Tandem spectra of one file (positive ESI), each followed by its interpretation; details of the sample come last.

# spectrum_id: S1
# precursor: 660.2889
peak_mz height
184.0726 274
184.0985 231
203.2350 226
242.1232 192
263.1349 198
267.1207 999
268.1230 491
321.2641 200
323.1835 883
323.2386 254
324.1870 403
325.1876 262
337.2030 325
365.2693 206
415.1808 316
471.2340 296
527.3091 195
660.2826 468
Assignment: [M+Na]+ of C38H43N3O4S; a weak lead is Fiboflapon, CCOc1ccc(-c2ccc(Cn3c(CC(C)(C)C(=O)O)c(SC(C)(C)C)c4cc(OCc5ccc(C)cn5)ccc43)cc2)cn1 or something close to it. This scan alone may not settle the call. Retention 7.8 min.
Fragment ions: 660.2826 precursor; 323.1835 C22H27S+; 267.1207 C18H19S+; 263.1349 C12H20N2NaO3+; 184.0985 C12H12N2+•
Chance of each structure for C38H43N3O4S [M+Na]+: Fiboflapon, CCOc1ccc(-c2ccc(Cn3c(CC(C)(C)C(=O)O)c(SC(C)(C)C)c4cc(OCc5ccc(C)cn5)ccc43)cc2)cn1, p=33%; not listed, p=67%

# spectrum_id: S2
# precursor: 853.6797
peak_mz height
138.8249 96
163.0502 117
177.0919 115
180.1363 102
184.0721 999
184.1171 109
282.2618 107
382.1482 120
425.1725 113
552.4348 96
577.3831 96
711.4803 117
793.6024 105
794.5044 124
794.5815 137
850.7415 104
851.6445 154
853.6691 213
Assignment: Best ion formula, uncertain: C49H94N2O7P+. Retention 8.1 min.
Fragment ions: 853.6691 precursor; 793.6024 C46H84NO7P+•; 552.4348 C29H63NO6P+; 184.0721 C5H15NO4P+; 177.0919 C11H13O2+; 163.0502 C8H7N2O2+

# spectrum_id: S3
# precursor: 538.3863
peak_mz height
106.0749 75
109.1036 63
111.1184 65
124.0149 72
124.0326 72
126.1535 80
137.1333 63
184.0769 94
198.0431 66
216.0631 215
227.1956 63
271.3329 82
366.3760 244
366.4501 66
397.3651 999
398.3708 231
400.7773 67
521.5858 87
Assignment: Best ion formula, uncertain: C27H57NO7P+. Class: Glycerophospholipids. This scan alone may not settle the call. Retention 8.2 min.
Fragment ions: 397.3651 C25H49O3+; 216.0631 C5H15NO6P+; 137.1333 C10H17+; 124.0149 C2H7NO3P+

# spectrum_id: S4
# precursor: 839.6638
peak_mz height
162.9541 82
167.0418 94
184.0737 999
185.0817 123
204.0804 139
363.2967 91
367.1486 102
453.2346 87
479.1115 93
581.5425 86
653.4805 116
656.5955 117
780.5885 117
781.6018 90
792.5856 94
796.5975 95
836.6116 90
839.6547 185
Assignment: Likely the lipid PC O-40:5 (C48H88NO7P, [M+NH4]+). Retention 8.3 min.
Fragment ions: 839.6547 precursor; 780.5885 C45H83NO7P+ loss of C3H9N; 656.5955 C43H78NO3+; 653.4805 C37H68NO6P+•; 204.0804 C15H10N+; 185.0817 C9H13O4+; 184.0737 C5H15NO4P+; 162.9541 C2N2O5P+

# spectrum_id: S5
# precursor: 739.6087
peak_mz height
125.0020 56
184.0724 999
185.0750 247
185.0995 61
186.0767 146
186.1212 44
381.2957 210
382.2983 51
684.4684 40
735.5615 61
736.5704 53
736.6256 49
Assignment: Tentatively the lipid SM 38:2;O2 (C43H85N2O6P, [M+H-H2O]+). Retention 8.3 min.
Fragment ions: 184.0724 C5H15NO4P+

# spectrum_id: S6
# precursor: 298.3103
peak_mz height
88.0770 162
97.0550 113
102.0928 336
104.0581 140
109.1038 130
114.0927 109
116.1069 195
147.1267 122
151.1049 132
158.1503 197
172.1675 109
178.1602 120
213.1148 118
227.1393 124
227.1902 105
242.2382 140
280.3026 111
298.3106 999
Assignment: Composition C19H40NO+; not identified further. Retention 8.6 min.

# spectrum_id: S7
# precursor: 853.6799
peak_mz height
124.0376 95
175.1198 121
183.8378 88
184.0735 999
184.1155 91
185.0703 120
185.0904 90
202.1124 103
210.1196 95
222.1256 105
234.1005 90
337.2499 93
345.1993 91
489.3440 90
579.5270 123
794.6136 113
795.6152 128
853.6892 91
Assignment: Best ion formula, uncertain: C49H94N2O7P+. Retention 8.6 min.
Fragment ions: 795.6152 C46H86NO7P+•; 794.6136 C47H87O7P+•; 489.3440 C25H50N2O5P+; 222.1256 C9H21NO3P+; 185.0703 C11H9N2O+; 184.0735 C5H15NO4P+

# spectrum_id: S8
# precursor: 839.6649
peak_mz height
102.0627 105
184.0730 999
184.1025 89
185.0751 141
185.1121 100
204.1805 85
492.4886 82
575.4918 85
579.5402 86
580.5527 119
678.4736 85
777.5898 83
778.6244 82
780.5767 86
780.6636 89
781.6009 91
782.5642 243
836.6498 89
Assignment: Likely formula C48H88NO7P ([M+NH4]+, ion C48H92N2O7P+). Class: Glycerophospholipids. Retention 8.6 min.
Fragment ions: 780.6636 C47H91NO5P+ loss of CHNO2; 777.5898 C45H82N2O6P+ loss of C3H10O; 184.0730 C5H15NO4P+

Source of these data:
Organism listed for the study: Pseudomonas aeruginosa group
Mass spectrometer: maXis
This injection: material: sputum culture in artificial CF medium; health: cystic fibrosis; setting: pH 6.5
Title: WinCF pH Experiments
